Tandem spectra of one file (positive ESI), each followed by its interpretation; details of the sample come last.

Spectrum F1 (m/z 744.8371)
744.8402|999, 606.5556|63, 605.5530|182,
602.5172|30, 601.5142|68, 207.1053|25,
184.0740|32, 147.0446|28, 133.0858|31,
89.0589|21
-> Small ions: 133.0858 C6H13O3+. Possible markers: 133.0858 (polyethylene glycol unit). It comes off at 9.6 min.

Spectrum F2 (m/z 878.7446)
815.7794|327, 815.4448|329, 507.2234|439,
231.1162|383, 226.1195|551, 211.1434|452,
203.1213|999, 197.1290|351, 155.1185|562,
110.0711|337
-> Small ions: 110.0711 C5H8N3+. Possible markers: 110.0711 (histidine immonium). It comes off at 4.7 min.

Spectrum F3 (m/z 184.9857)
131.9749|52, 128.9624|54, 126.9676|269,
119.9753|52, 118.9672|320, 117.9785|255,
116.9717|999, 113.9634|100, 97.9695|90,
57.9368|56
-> Likely inorganic or metal-containing ion. (p = 0.80). It comes off at 12.2 min.

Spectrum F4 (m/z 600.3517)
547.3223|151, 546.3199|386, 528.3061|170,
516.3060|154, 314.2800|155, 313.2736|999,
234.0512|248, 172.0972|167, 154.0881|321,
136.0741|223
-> Mass differences fit 3 H2O to 546.3199. It comes off at 6.5 min.

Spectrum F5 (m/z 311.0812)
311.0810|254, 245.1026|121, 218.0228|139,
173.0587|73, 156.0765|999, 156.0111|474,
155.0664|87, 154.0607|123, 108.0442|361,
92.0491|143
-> [M+H]+ of C12H14N4O4S, probably Sulfadimethoxine, COc1cc(NS(=O)(=O)c2ccc(N)cc2)nc(OC)n1. Class: Benzene and substituted derivatives. (p = 0.79). It comes off at 3.9 min.
Peak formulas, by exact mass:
92.0491 = C6H6N+ from *c1ccc(N)cc1
108.0442 = C6H6NO+
154.0607 = C6H8N3O2+ from *Nc1cc(OC)nc(OC)n1
156.0111 = C6H6NO2S+ from *S(=O)(=O)c1ccc(N)cc1
156.0765 = C6H10N3O2+ from *Nc1cc(OC)nc(OC)n1
218.0228 = C6H8N3O4S+ from *S(=O)(=O)Nc1cc(OC)nc(OC)n1
245.1026 = C12H13N4O2+ (loss of H2O2S)
311.0810 = C12H15N4O4S+ precursor
Possible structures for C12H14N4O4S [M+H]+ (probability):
Sulfadimethoxine, COc1cc(NS(=O)(=O)c2ccc(N)cc2)nc(OC)n1 (0.79)
sulphamoprine, COc1cc(OC)nc(NS(=O)(=O)c2ccc(N)cc2)n1 (0.09)
Sulfadoxine, COc1ncnc(NS(=O)(=O)c2ccc(N)cc2)c1OC (0.05)
other (0.07)

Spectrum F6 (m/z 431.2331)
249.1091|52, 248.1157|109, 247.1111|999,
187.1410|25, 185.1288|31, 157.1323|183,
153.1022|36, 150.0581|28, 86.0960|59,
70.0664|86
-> [M+H]+ of C19H34N4O5S; a weak lead is CCC(C)C(NC(=O)C(C)N)C(=O)N1CCCC1C(=O)NC(CCSC)C(=O)O or something close to it. (p = 0.51). It comes off at 3.0 min.
Peak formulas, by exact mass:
86.0960 = C5H12N+
247.1111 = C10H19N2O3S+
Possible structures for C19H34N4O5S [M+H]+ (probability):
CCC(C)C(NC(=O)C(C)N)C(=O)N1CCCC1C(=O)NC(CCSC)C(=O)O (0.35)
CSCCC(NC(=O)C1CCCN1C(=O)C(CC(C)C)NC(=O)C(C)N)C(=O)O (0.18)
other (0.47)

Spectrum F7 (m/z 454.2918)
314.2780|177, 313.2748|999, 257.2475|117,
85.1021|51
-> Ion formula probably C21H45NO7P+. A better scan would help confirm this. It comes off at 6.4 min.

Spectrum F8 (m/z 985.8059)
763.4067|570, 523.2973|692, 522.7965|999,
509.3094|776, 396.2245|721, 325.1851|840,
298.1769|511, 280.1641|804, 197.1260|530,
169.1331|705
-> Small ions: 169.1331 C9H17N2O+. It comes off at 4.5 min.

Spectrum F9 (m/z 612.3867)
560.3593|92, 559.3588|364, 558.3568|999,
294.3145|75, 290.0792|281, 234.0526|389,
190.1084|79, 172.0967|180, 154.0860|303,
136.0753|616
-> Small ions: 172.0967 C8H14NO3+, 154.0860 C8H12NO2+, 136.0753 C8H10NO+. Possible markers: 136.0753 (tyrosine immonium). It comes off at 7.3 min.

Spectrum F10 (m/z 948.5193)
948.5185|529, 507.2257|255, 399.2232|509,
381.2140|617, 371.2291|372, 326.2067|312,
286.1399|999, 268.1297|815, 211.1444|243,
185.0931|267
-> Not annotated. It comes off at 4.8 min.

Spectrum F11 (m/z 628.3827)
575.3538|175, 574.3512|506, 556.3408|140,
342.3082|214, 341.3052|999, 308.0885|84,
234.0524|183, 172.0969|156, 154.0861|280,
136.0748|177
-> Mass differences fit 3 H2O to 574.3512. Small ions: 172.0969 C8H14NO3+, 154.0861 C8H12NO2+. It comes off at 7.1 min.

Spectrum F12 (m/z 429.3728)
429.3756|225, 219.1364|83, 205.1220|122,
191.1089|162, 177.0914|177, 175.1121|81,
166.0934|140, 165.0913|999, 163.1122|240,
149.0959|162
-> Ion formula probably C29H49O2+. (p = 0.58). It comes off at 10.1 min.
Peak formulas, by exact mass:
149.0959 = C10H13O+
163.1122 = C11H15O+
165.0913 = C10H13O2+
175.1121 = C12H15O+
177.0914 = C11H13O2+
205.1220 = C13H17O2+
429.3756 = C29H49O2+ precursor
Possible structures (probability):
Cc1c(C)c2c(c(C)c1O)C=CC(C)(CCCC(C)CCCC(C)CCCC(C)C)O2 as [M+H]+ (0.30)
Tocopherylquinone, CC1=C(C)C(=O)C(CCC(C)(O)CCCC(C)CCCC(C)CCCC(C)C)=C(C)C1=O as [M+H-H2O]+ (0.07)
other (0.63)

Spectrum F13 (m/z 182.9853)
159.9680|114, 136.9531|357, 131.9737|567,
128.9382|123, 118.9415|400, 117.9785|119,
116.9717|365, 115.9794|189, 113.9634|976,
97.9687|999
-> Likely inorganic or metal-containing ion. (p = 0.80). It comes off at 12.3 min.

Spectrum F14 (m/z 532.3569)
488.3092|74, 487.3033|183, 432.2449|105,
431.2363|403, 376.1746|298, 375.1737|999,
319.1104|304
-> Tentative formulas, best first: C30H50N3O3S+, score 0.26. It comes off at 7.6 min.

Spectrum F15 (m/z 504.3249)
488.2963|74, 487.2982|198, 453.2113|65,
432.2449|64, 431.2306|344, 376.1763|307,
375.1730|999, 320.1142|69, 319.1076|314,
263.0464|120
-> Ion formula probably C29H47NO4P+. Another ion of the same compound would help confirm this. It comes off at 7.6 min.

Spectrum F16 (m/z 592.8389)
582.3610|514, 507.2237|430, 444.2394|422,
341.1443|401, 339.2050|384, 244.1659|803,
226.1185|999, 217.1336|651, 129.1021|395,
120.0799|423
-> Small ions: 129.1021 C6H13N2O+. It comes off at 4.0 min.

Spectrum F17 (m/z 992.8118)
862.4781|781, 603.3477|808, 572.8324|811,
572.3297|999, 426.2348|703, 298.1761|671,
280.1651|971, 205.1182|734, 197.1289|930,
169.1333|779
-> Small ions: 169.1333 C9H17N2O+. It comes off at 4.5 min.

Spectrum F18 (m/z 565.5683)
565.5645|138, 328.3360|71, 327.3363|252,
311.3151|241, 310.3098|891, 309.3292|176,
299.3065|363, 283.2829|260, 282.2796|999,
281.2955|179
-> Likely N-[2-(hexadecanoylamino)ethyl]octadecanamide, CCCCCCCCCCCCCCCCCC(=O)NCCNC(=O)CCCCCCCCCCCCCCC or a close isomer (C36H72N2O2, [M+H]+). (p = 0.73). It comes off at 9.8 min.
Peak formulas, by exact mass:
281.2955 = C18H37N2+
282.2796 = C18H36NO+
310.3098 = C20H40NO+
327.3363 = C20H43N2O+
565.5645 = C36H73N2O2+ precursor
Possible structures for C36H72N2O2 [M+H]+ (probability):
N-[2-(hexadecanoylamino)ethyl]octadecanamide, CCCCCCCCCCCCCCCCCC(=O)NCCNC(=O)CCCCCCCCCCCCCCC (0.73)
other (0.27)

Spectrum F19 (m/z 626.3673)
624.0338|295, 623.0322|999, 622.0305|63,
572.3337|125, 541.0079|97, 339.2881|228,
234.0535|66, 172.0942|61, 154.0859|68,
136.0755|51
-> Mass differences fit 3 H2O to 572.3337. Small ions: 154.0859 C8H12NO2+, 136.0755 C8H10NO+. It comes off at 6.7 min.

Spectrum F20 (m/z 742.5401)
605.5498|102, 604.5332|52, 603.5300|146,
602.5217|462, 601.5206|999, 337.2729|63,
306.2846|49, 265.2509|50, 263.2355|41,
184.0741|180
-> Ion formula C41H77NO8P+; adduct and structure open. A better scan would help confirm this. It comes off at 9.2 min.

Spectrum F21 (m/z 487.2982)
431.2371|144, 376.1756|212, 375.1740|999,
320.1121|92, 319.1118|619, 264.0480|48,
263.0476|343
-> Ion formula probably C29H44O4P+. A better scan would help confirm this. It comes off at 7.6 min.

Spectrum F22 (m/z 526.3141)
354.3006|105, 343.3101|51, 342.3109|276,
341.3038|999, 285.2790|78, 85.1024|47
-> A weak lead: LPS 18:0, C24H48NO9P, [M+H]+. (p = 0.58). It comes off at 6.9 min.
Peak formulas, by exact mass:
285.2790 = C18H37O2+
341.3038 = C21H41O3+
354.3006 = C21H40NO3+

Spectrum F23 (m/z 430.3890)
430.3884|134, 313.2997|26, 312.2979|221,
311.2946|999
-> [M]+ of C25H52NO4; a weak lead is bis(2-hydroxyethyl)-methyl-(2-octadecanoyloxyethyl)azanium, CCCCCCCCCCCCCCCCCC(=O)OCC[N+](C)(CCO)CCO or something close to it. (p = 0.62). It comes off at 7.5 min.
Peak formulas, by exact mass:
311.2946 = C20H39O2+
430.3884 = C25H52NO4+ precursor
Possible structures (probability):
bis(2-hydroxyethyl)-methyl-(2-octadecanoyloxyethyl)azanium, CCCCCCCCCCCCCCCCCC(=O)OCC[N+](C)(CCO)CCO as [M]+ (0.62)
2-(2-prop-2-enoxyethoxy)ethyl octadecanoate, C=CCOCCOCCOC(=O)CCCCCCCCCCCCCCCCC as [M+NH4]+ (0.04)
2-[2-[2-(methylamino)ethoxy]ethoxy]ethyl octadecanoate, CCCCCCCCCCCCCCCCCC(=O)OCCOCCOCCNC as [M+H]+ (0.03)
other (0.31)

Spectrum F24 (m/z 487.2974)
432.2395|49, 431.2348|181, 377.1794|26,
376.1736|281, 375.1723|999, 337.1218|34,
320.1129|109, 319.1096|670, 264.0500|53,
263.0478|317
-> Tentatively CC(C)(C)c1cc2c(c(C(C)(C)C)c1)OP(=O)(O)Oc1c(cc(C(C)(C)C)cc1C(C)(C)C)C2 (C29H43O4P, [M+H]+). (p = 0.53). It comes off at 7.6 min.
Peak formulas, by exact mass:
319.1096 = C17H20O4P+
375.1723 = C21H28O4P+
431.2348 = C25H36O4P+ (loss of C4H8)
Possible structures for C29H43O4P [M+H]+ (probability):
CC(C)(C)c1cc2c(c(C(C)(C)C)c1)OP(=O)(O)Oc1c(cc(C(C)(C)C)cc1C(C)(C)C)C2 (0.53)
CC(C)(C)c1ccc2c(C(C)(C)C)c1Cc1c(C(C)(C)C)ccc(c1C(C)(C)C)OP(=O)(O)O2 (0.04)
COP1(=O)Oc2c(cc(C(C)(C)C)cc2C(C)(C)C)-c2cc(C(C)(C)C)cc(C(C)(C)C)c2O1 (0.04)
CC(C)(C)c1cc2c(c(C(C)(C)C)c1)Cc1c(cc(C(C)(C)C)cc1C(C)(C)C)OP(=O)(O)O2 (0.04)
other (0.35)

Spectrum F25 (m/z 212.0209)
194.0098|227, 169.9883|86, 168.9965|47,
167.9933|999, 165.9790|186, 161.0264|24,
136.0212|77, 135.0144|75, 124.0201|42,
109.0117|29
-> [M+H]+ of C9H9NOS2, probably 2-(1,3-benzothiazol-2-ylsulfanyl)ethanol, OCCSc1nc2ccccc2s1. Class: Benzothiazoles. (p = 0.73). It comes off at 4.3 min.
Peak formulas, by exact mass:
136.0212 = C7H6NS+ from *c1nc2ccccc2s1
167.9933 = C7H6NS2+ (loss of C2H4O)
194.0098 = C9H8NS2+ (loss of H2O)
Possible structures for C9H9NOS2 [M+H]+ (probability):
2-(1,3-benzothiazol-2-ylsulfanyl)ethanol, OCCSc1nc2ccccc2s1 (0.73)
1-(1,3-benzothiazol-2-ylsulfanyl)ethanol, CC(O)Sc1nc2ccccc2s1 (0.03)
2-(2,1-benzothiazol-3-ylsulfanyl)ethanol, OCCSc1snc2ccccc12 (0.03)
other (0.21)

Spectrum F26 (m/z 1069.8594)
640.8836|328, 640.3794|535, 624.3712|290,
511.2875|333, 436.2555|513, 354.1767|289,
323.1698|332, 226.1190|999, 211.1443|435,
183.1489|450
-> Unassigned. It comes off at 5.1 min.

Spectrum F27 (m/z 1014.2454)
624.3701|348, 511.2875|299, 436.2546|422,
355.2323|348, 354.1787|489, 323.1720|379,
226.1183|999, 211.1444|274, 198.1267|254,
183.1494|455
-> No confident match or formula. It comes off at 4.8 min.

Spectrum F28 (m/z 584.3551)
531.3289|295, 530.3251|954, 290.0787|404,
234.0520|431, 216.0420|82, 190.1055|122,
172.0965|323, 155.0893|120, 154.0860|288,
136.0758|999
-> Small ions: 172.0965 C8H14NO3+, 154.0860 C8H12NO2+, 136.0758 C8H10NO+. Possible markers: 136.0758 (tyrosine immonium). It comes off at 6.7 min.

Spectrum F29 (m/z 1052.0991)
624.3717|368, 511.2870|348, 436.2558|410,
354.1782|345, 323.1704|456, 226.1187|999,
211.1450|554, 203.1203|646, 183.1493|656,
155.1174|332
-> Small ions: 155.1174 C8H15N2O+. It comes off at 5.2 min.

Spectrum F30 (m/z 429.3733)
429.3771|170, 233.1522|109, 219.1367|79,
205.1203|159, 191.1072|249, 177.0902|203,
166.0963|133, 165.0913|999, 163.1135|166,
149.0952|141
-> Likely formula C29H48O2 ([M+H]+, ion C29H49O2+). (p = 0.73). It comes off at 10.1 min.
Peak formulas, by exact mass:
149.0952 = C10H13O+
165.0913 = C10H13O2+
177.0902 = C11H13O2+
191.1072 = C12H15O2+
219.1367 = C14H19O2+
429.3771 = C29H49O2+ precursor
Possible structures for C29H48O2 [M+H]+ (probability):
C=C(C)CCCC(C)CCCC(C)CCCC1(C)CCc2c(C)c(O)c(C)c(C)c2O1 (0.30)
C=C(C)C(CCC(C)CCCC(C)C)CCC1(C)CCc2c(C)c(O)c(C)c(C)c2O1 (0.03)
other (0.67)

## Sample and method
Species: Homo sapiens
Mass spectrometer: maXis
Preparation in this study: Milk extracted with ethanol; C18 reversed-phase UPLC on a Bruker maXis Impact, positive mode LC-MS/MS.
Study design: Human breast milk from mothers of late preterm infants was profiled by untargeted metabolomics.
Sample metadata: extract: ethanol; material: breast milk; method: C18 RP-UPLC, positive mode, Bruker maXis Impact; clinical group: healthy
